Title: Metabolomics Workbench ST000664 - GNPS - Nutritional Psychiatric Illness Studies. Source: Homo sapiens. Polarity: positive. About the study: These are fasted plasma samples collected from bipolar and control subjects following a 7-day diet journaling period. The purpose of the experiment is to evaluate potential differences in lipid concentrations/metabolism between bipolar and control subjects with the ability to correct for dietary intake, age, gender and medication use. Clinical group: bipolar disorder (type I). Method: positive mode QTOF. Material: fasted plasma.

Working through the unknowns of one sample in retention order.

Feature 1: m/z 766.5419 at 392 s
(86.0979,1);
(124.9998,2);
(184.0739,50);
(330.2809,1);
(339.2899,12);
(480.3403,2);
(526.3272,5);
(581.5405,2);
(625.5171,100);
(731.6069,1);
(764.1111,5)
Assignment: Ion formula probably C43H77NO8P+. A better scan would help confirm this.

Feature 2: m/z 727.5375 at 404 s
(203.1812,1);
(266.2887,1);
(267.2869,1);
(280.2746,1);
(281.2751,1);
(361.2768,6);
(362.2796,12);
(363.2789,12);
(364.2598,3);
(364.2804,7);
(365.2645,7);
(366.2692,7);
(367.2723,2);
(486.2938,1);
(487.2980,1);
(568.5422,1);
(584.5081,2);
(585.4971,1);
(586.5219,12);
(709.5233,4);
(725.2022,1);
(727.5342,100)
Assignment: Formula candidates: C42H71N4O6+ (score 0.11, explains 91%). Losses from the precursor: C2H8NO4P to 586.5219.

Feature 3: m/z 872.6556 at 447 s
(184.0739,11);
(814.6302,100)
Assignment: Tentatively the lipid PC O-42:5 (C50H92NO7P, [M+Na]+). This ion alone may not settle the call. (p = 0.59)

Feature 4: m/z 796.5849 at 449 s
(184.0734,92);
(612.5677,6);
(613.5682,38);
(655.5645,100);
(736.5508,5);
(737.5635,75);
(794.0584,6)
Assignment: Ion formula probably C45H83NO8P+. Likely class: Glycerophospholipids. (p = 0.87)

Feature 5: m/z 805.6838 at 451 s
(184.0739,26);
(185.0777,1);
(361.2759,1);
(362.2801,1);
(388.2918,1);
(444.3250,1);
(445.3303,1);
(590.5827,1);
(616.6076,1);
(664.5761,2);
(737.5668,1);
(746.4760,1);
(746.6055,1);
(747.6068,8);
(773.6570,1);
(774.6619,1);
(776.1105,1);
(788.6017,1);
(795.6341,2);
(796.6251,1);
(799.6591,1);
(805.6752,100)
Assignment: Ion formula probably C45H94N2O7P+. (p = 0.59)

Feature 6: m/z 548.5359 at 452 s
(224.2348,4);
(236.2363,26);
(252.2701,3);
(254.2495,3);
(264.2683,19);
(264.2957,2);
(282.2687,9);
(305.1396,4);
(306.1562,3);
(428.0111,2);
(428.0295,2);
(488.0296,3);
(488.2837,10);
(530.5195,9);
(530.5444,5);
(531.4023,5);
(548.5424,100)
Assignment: Composition C36H70NO2+; not identified further. A better scan would help confirm this.

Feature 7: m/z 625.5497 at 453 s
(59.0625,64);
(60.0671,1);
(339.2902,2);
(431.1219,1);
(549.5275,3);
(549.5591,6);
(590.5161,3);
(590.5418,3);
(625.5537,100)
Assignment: Composition C37H73N2O5+; not identified further. This ion alone may not settle the call.

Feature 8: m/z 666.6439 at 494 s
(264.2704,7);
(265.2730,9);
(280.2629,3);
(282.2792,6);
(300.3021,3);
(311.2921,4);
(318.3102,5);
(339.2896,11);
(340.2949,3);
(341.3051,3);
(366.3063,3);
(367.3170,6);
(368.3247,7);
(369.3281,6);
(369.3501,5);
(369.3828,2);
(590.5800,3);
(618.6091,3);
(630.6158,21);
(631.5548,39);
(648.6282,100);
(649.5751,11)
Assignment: Probably Cer 42:1;O3, C42H83NO4, as [M+H]+. A better scan would help confirm this. (p = 0.76)

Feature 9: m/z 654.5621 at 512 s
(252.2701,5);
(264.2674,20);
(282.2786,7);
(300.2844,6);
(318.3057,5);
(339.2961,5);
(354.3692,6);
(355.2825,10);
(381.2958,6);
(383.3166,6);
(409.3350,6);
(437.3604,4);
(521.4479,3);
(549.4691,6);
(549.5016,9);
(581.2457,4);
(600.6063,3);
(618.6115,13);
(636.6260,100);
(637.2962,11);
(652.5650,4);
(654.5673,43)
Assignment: Ion formula probably C39H76NO6+. A better scan would help confirm this.

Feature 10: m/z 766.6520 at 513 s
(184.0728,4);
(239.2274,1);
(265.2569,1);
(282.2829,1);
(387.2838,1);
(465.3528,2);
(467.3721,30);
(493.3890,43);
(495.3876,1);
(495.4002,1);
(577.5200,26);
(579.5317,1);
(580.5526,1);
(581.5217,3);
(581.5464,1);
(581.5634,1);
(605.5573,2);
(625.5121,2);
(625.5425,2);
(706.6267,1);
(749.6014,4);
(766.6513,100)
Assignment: Ion formula probably C46H88NO7+.

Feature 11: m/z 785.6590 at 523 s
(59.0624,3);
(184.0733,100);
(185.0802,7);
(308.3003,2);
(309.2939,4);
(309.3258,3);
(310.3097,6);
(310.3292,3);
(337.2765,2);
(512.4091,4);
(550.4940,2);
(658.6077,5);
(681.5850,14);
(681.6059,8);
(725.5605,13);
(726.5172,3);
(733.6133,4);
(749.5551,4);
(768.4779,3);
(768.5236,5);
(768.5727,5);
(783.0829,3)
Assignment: Tentatively the lipid SM 40:2;O2 (C45H89N2O6P, [M+H]+). A better scan would help confirm this. (p = 0.57)

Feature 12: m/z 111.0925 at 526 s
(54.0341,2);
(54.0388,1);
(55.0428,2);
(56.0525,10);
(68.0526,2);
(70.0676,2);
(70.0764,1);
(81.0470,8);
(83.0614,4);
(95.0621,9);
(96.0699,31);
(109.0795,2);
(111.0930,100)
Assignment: Fragments: 83.0614 C4H7N2+, 54.0341 C3H4N+. Composition C6H11N2+; not identified further.

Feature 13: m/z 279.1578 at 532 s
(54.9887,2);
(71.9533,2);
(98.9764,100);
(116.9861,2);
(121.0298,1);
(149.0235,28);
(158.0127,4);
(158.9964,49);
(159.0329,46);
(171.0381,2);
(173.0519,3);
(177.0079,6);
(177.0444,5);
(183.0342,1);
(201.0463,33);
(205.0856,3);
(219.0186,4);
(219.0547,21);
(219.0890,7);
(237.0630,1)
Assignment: Likely calcium adduct ion: CaC10H27N2O4+. (p = 0.73)

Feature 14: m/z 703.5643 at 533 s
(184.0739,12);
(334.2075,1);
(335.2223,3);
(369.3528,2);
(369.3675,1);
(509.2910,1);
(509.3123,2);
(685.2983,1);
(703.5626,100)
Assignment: Formula candidates: C40H80O7P+ (score 0.39, explains 75%).

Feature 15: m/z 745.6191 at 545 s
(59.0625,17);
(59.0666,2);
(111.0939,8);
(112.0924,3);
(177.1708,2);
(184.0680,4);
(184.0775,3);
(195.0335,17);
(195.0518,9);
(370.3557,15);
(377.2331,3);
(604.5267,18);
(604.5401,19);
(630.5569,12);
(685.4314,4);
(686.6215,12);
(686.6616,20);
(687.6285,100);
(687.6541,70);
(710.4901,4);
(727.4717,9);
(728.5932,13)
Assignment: Ion formula probably C42H86N2O6P+. A better scan would help confirm this.
